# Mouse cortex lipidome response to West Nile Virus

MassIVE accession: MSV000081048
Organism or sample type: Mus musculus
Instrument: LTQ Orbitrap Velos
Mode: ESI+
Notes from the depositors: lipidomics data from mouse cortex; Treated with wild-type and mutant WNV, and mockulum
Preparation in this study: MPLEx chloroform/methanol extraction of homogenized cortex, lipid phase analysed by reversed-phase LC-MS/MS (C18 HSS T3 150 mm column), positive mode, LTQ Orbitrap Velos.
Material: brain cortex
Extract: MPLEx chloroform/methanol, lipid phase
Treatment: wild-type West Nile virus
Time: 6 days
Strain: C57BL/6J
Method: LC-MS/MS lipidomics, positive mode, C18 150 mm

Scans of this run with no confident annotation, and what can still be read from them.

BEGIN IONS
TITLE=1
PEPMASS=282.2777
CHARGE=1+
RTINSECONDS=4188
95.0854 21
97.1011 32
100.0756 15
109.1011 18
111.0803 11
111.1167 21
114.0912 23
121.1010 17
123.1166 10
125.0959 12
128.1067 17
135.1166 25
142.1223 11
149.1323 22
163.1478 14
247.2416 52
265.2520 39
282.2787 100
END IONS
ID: Tentatively the lipid FA 18:1 amide (C18H35NO, [M+H]+).
Fragment ions: 95.0854 C7H11+; 97.1011 C7H13+; 100.0756 C5H10NO+; 109.1011 C8H13+; 111.0803 C7H11O+; 111.1167 C8H15+; 114.0912 C6H12NO+; 121.1010 C9H13+; 123.1166 C9H15+; 125.0959 C8H13O+; 128.1067 C7H14NO+; 135.1166 C10H15+; 142.1223 C8H16NO+; 149.1323 C11H17+; 247.2416 C18H31+ (loss of H2O + NH3); 265.2520 C18H33O+ (loss of NH3); 282.2787 C18H36NO+ precursor

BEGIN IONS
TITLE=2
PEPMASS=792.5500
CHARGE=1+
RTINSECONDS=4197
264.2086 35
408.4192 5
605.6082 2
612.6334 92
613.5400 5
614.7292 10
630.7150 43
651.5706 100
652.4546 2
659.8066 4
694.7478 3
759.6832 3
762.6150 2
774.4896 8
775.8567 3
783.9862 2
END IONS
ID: Best ion formula, uncertain: C45H79NO8P+.

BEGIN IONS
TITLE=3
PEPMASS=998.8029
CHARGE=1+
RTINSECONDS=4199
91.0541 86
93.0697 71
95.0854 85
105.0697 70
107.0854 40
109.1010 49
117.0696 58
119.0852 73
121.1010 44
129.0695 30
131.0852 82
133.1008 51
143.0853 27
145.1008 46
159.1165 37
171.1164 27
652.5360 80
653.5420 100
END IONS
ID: Best ion formula, uncertain: C65H106NO6+. What was isolated is the M+2 isotope of that ion.

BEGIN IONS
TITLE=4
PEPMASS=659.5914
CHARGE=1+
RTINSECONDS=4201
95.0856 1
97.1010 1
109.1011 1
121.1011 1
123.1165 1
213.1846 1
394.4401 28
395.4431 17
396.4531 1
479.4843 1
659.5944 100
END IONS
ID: Best ion formula, uncertain: C41H80NaO4+. This ion alone may not settle the call.

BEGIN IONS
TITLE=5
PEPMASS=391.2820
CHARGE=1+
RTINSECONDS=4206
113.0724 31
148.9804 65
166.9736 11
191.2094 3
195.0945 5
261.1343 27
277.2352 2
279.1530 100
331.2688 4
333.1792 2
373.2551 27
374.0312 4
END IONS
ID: Best ion formula, uncertain: C24H39O4+. A better scan would help confirm this. Some main peaks are unassigned, so the spectrum may be mixed.

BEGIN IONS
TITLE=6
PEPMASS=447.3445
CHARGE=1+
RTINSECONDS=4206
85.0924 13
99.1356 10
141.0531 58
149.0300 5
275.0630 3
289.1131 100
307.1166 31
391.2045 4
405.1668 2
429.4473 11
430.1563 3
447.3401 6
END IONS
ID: Best ion formula, uncertain: C28H47O4+. A better scan would help confirm this. Some main peaks are unassigned, so the spectrum may be mixed.

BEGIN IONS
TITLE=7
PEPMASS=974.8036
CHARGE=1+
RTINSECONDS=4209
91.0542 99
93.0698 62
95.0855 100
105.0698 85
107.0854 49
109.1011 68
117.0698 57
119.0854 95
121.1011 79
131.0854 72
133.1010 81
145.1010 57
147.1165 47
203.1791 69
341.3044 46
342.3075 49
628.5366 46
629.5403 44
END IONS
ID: Best ion formula, uncertain: C63H106NO6+.

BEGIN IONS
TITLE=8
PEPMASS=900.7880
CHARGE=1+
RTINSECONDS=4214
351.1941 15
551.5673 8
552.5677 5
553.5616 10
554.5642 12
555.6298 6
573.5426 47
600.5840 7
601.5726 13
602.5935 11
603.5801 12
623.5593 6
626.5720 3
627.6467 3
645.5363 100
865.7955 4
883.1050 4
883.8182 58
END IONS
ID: Best ion formula, uncertain: C57H104NO6+. What was isolated is the M+2 isotope of that ion.

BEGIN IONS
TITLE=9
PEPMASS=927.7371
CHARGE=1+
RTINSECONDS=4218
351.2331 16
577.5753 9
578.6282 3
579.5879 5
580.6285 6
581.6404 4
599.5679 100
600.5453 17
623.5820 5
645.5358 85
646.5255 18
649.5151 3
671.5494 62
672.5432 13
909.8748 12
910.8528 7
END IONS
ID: Ion formula C59H100NaO6+; adduct and structure open. A better scan would help confirm this.

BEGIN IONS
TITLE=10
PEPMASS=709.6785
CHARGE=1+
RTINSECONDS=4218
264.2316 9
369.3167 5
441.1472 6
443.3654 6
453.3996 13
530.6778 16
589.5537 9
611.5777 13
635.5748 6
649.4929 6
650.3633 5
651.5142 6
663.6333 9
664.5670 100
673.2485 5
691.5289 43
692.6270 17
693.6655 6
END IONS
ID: Best ion formula, uncertain: C44H89N2O4+. This ion alone may not settle the call. Some main peaks are unassigned, so the spectrum may be mixed.

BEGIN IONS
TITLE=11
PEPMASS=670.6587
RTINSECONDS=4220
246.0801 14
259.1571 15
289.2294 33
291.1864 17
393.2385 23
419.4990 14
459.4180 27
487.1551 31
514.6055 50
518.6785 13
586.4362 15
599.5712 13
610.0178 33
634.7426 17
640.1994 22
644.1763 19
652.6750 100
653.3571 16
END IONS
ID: Best ion formula, uncertain: C42H86NO4+. What was isolated is the M+2 isotope of that ion.

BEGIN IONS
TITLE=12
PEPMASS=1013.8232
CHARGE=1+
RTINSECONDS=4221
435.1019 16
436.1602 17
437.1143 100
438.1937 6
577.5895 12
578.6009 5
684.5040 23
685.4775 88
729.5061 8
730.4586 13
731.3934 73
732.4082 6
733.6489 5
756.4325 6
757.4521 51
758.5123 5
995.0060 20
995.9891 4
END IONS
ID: Best ion formula, uncertain: C65H109N2O6+. This ion alone may not settle the call.

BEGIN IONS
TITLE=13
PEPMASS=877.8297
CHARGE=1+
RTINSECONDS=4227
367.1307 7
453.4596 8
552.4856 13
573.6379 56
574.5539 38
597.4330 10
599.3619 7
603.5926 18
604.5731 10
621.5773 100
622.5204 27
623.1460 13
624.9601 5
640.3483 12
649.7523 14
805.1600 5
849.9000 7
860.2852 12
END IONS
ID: Best ion formula, uncertain: C55H109N2O5+. This ion alone may not settle the call.
Fragment ions: 574.5539 C38H72NO2+; 621.5773 C40H77O4+

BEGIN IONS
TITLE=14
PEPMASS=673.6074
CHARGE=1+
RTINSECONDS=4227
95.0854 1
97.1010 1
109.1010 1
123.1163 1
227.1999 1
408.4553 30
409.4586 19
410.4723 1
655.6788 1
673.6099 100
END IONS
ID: Best ion formula, uncertain: C42H82NaO4+. This ion alone may not settle the call.

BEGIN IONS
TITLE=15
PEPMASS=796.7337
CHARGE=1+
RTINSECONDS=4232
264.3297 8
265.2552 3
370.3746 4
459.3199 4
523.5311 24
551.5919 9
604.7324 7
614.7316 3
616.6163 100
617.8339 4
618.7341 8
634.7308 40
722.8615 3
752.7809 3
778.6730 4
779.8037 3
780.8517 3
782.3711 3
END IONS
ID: Best ion formula, uncertain: C49H98NO6+.
